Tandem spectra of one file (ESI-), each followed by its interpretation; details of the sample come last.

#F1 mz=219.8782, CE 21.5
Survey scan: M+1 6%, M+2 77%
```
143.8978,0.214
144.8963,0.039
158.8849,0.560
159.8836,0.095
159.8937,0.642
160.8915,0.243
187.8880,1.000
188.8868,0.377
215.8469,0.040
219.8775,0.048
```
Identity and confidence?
Reads as inorganic or metal-containing ion. Retention 626 s.

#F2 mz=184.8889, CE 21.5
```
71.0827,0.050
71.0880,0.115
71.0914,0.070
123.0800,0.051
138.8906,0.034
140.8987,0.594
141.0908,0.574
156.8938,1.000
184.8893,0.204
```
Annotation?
Precursor loses CO to 156.8938, CO2 to 140.8987. The spectrum may be mixed. Retention 627 s.

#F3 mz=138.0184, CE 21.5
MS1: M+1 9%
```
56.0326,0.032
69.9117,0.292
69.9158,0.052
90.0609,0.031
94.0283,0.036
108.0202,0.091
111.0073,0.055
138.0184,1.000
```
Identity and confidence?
Reads as inorganic or metal-containing ion. Retention 626 s.

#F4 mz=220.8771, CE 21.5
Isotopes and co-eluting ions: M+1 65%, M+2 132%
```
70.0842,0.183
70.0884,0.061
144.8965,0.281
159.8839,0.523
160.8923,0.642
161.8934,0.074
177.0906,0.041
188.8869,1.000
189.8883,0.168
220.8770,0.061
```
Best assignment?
Reads as inorganic or metal-containing ion. Retention 625 s.

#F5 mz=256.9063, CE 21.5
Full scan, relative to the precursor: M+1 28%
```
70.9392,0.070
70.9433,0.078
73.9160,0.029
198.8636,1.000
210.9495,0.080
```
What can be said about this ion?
Reads as inorganic or metal-containing ion. A better scan would help confirm this. Retention 626 s.

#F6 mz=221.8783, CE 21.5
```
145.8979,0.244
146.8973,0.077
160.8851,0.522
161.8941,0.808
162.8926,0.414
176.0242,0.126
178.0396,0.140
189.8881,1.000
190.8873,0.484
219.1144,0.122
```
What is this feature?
Reads as inorganic or metal-containing ion. Retention 626 s.

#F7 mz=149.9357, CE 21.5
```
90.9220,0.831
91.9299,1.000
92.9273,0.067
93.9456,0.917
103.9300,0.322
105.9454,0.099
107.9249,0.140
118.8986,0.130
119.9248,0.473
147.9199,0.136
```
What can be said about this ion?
Reads as inorganic or metal-containing ion. Retention 627 s.

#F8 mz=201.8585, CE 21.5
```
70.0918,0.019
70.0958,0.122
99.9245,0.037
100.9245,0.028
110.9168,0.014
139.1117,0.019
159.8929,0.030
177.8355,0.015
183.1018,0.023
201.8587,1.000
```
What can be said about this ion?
Reads as inorganic or metal-containing ion. A better scan would help confirm this. Retention 626 s.

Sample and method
Organism or sample type: Solanum lycopersicum
MS platform: Thermo Q Exactive Plus Orbitrap
Method: C30 reversed phase, negative mode
Extract: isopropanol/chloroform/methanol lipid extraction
Treatment: control (no waterlogging)
Strain: Moneymaker
Material: roots
Sample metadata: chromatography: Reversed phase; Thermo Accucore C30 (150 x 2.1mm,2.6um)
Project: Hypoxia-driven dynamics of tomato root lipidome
